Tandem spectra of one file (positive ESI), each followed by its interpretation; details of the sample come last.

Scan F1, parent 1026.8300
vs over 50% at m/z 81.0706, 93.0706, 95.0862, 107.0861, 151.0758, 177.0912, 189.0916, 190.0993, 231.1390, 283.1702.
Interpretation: Fragments with one fitting formula: 107.0861 C8H11+, 95.0862 C7H11+, 93.0706 C7H9+, 81.0706 C6H9+. Formula: undetermined. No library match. Retention time: 9.3 min.

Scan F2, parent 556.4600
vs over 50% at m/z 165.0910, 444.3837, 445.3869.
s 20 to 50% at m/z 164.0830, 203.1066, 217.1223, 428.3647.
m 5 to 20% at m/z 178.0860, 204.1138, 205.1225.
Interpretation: Formula: undetermined. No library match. Retention time: 9.3 min.

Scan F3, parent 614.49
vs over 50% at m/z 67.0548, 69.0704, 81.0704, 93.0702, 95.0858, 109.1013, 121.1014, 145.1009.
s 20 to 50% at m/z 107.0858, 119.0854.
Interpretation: Fragments with one fitting formula: 145.1009 C11H13+, 119.0854 C9H11+, 109.1013 C8H13+, 107.0858 C8H11+, 95.0858 C7H11+, 93.0702 C7H9+, 81.0704 C6H9+, 69.0704 C5H9+, 67.0548 C5H7+. Formula: undetermined. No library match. Retention time: 9.3 min.

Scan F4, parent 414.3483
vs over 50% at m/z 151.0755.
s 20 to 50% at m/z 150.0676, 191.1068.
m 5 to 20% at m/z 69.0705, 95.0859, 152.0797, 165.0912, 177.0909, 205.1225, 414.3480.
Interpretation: Fragments with one fitting formula: 95.0859 C7H11+, 69.0705 C5H9+. Formula: undetermined. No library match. Retention time: 9.0 min.

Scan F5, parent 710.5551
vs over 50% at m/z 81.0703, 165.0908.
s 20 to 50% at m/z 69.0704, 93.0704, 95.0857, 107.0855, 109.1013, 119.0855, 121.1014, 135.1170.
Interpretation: Fragments with one fitting formula: 119.0855 C9H11+, 109.1013 C8H13+, 107.0855 C8H11+, 95.0857 C7H11+, 93.0704 C7H9+, 81.0703 C6H9+, 69.0704 C5H9+. Formula: undetermined. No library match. Retention time: 8.9 min.

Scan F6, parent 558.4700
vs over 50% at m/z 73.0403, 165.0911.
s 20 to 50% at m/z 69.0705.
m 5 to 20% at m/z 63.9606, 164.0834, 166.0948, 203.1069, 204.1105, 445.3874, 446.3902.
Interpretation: Fragments with one fitting formula: 73.0403 C2H5N2O+, 69.0705 C5H9+. Formula: undetermined. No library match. Retention time: 9.5 min.

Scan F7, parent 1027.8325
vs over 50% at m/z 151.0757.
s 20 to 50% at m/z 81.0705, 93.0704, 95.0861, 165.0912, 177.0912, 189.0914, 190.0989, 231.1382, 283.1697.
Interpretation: Fragments with one fitting formula: 95.0861 C7H11+, 93.0704 C7H9+, 81.0705 C6H9+. Formula: undetermined. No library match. Retention time: 9.3 min.

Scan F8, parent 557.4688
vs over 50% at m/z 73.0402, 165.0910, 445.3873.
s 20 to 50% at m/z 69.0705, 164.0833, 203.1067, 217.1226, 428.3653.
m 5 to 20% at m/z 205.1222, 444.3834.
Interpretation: Fragments with one fitting formula: 73.0402 C2H5N2O+, 69.0705 C5H9+. Formula: undetermined. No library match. Retention time: 9.5 min.

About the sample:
Source: Euphorbiaceae
Instrument: Q-Exactive Plus
Preparation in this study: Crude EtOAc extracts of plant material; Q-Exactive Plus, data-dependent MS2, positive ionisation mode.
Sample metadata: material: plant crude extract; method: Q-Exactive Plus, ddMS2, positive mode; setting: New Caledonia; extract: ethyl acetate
Study: New Caledonian Euphorbiaceae part1
Repository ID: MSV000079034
